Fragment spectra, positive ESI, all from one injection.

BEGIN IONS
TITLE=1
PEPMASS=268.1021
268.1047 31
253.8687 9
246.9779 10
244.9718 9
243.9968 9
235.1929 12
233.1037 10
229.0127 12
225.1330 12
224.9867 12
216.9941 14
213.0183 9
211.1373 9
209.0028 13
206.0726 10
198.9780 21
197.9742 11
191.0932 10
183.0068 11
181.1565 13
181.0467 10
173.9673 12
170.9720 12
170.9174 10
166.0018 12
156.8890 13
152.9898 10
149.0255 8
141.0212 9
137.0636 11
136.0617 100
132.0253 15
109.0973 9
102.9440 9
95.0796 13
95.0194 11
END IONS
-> Ion formula probably C10H14N5O4+. A better scan would help confirm this. Some main peaks are unassigned, so the spectrum may be mixed. Retention time: 0.5 min.

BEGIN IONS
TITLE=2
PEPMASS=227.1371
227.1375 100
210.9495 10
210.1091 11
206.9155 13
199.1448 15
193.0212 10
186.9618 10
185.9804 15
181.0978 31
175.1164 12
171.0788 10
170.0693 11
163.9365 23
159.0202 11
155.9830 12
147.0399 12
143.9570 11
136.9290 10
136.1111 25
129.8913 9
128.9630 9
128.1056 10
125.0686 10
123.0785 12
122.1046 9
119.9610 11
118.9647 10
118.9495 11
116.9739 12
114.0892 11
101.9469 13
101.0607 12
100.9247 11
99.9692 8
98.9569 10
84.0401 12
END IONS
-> Ion formula probably C11H19N2O3+. A better scan would help confirm this. Some main peaks are unassigned, so the spectrum may be mixed. Retention time: 2.4 min.

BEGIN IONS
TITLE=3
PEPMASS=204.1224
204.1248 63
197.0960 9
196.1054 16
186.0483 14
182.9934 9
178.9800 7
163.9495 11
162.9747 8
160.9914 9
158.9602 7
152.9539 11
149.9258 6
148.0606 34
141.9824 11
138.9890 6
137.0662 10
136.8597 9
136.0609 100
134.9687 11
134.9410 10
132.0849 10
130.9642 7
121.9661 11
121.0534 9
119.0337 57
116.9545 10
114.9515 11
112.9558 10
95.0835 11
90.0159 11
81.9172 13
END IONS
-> Ranked ion formulas (unconfirmed): C9H18NO4+, score 0.21. Retention time: 3.1 min.

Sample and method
Sample origin: Actinomyces bovis
Instrument: maXis
Material: biofilm extract
Dataset: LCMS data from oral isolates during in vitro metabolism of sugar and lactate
Tags: oral bacteria
